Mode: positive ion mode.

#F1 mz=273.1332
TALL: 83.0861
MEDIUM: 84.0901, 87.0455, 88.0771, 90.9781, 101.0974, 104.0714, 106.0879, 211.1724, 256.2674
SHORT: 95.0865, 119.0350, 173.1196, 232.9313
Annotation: Ion formula probably C13H21O6+. Another ion of the same compound would help confirm this. Confidence 0.74. RT 4.5 min.
Fragment ions: 83.0861 C6H11+ loss of C7H10O6; 101.0974 C6H13O+ loss of C7H8O5; 119.0350 C4H7O4+ loss of C9H14O2

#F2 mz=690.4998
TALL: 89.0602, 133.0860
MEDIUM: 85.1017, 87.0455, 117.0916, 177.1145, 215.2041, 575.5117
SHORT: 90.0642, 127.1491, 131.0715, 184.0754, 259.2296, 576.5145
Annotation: [M+NH4]+ of C33H68O13; best candidate, uncertain: CCCCCCCCCOCCOCCOCCOCCOCCOCCOCCOCCOCCOCCOCCOCCO. Class: Organooxygen compounds. Confidence 0.51. RT 5.0 min.
Fragment ions: 85.1017 C6H13+; 87.0455 C4H7O2+; 89.0602 C4H9O2+; 117.0916 C6H13O2+; 133.0860 C6H13O3+
Structure candidates for C33H68O13 [M+NH4]+, most likely first: CCCCCCCCCOCCOCCOCCOCCOCCOCCOCCOCCOCCOCCOCCOCCO, p=51%; not listed, p=49%

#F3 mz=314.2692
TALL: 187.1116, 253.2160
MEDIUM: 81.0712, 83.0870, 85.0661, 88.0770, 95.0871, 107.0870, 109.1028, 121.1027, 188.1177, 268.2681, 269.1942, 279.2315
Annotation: Ion formula probably C18H36NO3+. This spectrum alone may not be enough to confirm it. RT 5.1 min.

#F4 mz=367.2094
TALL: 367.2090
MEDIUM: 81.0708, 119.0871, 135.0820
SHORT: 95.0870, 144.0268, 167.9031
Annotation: Ion formula C18H32NaO6+; adduct and structure open. Another ion of the same compound would help confirm this. RT 4.9 min.

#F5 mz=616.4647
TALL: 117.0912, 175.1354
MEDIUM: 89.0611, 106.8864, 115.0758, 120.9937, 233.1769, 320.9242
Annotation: [M+NH4]+ of C30H62O11; probably PPG (10), CC(O)COC(C)COC(C)COC(C)COC(C)COC(C)COC(C)COC(C)COC(C)COC(C)CO or a near isomer. Class: Organooxygen compounds. A better scan would help confirm this. Confidence 0.86. RT 4.5 min.
Fragment ions: 89.0611 C4H9O2+; 115.0758 C6H11O2+; 117.0912 C6H13O2+; 233.1769 C12H25O4+
Structure candidates for C30H62O11 [M+NH4]+, most likely first: PPG (10), CC(O)COC(C)COC(C)COC(C)COC(C)COC(C)COC(C)COC(C)COC(C)COC(C)CO, p=39%; CC(O)COC(C)COC(C)COC(C)COC(C)COCC(C)OCC(C)OCC(C)OCC(C)OCC(C)O, p=8%; not listed, p=53%

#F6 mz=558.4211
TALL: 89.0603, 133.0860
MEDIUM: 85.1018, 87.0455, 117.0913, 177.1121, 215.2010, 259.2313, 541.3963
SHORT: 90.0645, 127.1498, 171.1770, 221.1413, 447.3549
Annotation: [M+NH4]+ of C27H56O10; best candidate, uncertain: CCCCCCCCCOCCOCCOCCOCCOCCOCCOCCOCCOCCO. Class: Organooxygen compounds. Confidence 0.70. RT 5.1 min.
Fragment ions: 85.1018 C6H13+; 87.0455 C4H7O2+; 89.0603 C4H9O2+; 117.0913 C6H13O2+; 133.0860 C6H13O3+; 177.1121 C8H17O4+; 215.2010 C13H27O2+; 541.3963 C27H57O10+ loss of NH3
Structure candidates for C27H56O10 [M+NH4]+, most likely first: CCCCCCCCCOCCOCCOCCOCCOCCOCCOCCOCCOCCO, p=70%; not listed, p=30%

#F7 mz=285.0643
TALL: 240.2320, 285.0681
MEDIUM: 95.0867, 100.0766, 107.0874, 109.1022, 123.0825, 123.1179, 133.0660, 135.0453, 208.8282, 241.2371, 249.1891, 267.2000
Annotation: Fragments with one fitting formula: 109.1022 C8H13+, 100.0766 C5H10NO+, 95.0867 C7H11+. RT 4.6 min.

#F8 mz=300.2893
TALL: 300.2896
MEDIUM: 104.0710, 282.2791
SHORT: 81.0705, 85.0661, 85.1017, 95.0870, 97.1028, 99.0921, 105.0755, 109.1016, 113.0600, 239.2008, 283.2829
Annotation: Ion formula C18H38NO2+; adduct and structure open. A better scan would help confirm this. Confidence 0.98. RT 5.0 min.
Fragment ions: 81.0705 C6H9+; 85.0661 C5H9O+; 85.1017 C6H13+; 95.0870 C7H11+; 104.0710 C4H10NO2+ loss of C14H28; 109.1016 C8H13+ loss of C10H25NO2; 113.0600 C6H9O2+ loss of C12H29N; 300.2896 precursor

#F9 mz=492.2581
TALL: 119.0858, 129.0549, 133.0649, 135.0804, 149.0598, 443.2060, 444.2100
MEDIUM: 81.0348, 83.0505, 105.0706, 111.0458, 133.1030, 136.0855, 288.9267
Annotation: Ion formula probably C26H38NO8+. Another ion of the same compound would help confirm this. Confidence 0.68. RT 4.7 min.
Fragment ions: 81.0348 C5H5O+; 83.0505 C5H7O+; 105.0706 C8H9+; 119.0858 C9H11+; 129.0549 C6H9O3+; 133.0649 C9H9O+; 135.0804 C9H11O+; 149.0598 C9H9O2+

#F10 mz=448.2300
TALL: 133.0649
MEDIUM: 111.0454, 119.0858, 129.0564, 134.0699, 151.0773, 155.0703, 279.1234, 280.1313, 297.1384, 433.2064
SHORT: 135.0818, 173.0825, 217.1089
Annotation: Fragments with one fitting formula: 119.0858 C9H11+, 111.0454 C6H7O2+. RT 4.9 min.

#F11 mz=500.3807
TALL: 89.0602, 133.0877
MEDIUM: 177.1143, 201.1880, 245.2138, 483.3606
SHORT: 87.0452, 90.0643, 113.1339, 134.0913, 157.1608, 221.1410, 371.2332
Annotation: Ion formula probably C24H54NO9+. This spectrum alone may not be enough to confirm it. Confidence 0.73. RT 4.8 min.
Fragment ions: 89.0602 C4H9O2+; 113.1339 C8H17+
Structure candidates for C24H50O9 [M+NH4]+, most likely first: CCCCCCCCOCCOCCOCCOCCOCCOCCOCCOCCO, p=30%; CCCCC(CC)COCCOCCOCCOCCOCCOCCOCCOCCO, p=6%; not listed, p=64%

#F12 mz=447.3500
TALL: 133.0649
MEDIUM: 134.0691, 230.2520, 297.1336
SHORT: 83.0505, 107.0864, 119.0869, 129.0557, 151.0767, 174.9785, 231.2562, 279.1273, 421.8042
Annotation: Formula candidates: C25H51O4S+, score 0.26. RT 4.8 min.

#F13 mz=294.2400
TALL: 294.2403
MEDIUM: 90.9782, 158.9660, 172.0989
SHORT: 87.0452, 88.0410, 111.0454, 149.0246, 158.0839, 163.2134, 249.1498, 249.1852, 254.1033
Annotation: Ion formula C16H33NNaO2+; adduct and structure open. Another ion of the same compound would help confirm this. RT 4.6 min.

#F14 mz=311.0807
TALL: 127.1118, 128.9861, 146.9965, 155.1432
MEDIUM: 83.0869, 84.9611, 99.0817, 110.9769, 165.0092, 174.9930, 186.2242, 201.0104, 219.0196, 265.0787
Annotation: Fragments with one fitting formula: 99.0817 C6H11O+. RT 4.9 min.

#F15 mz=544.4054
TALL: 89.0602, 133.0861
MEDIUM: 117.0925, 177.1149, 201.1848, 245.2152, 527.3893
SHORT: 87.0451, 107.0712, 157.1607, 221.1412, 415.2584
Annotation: [M+NH4]+ of C26H54O10; best candidate, uncertain: CCCCCCCCOCCOCCOCCOCCOCCOCCOCCOCCOCCO. Class: Organooxygen compounds. Confidence 0.65. RT 4.8 min.
Fragment ions: 89.0602 C4H9O2+; 117.0925 C6H13O2+; 133.0861 C6H13O3+; 177.1149 C11H15NO+•
Structure candidates for C26H54O10 [M+NH4]+, most likely first: CCCCCCCCOCCOCCOCCOCCOCCOCCOCCOCCOCCO, p=65%; CCCCC(CC)COCCOCCOCCOCCOCCOCCOCCOCCOCCO, p=4%; not listed, p=31%

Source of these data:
MS platform: Q-Exactive
Method: Q-Exactive LC-MS/MS
Run type: blank
Project: 3D-Maize I
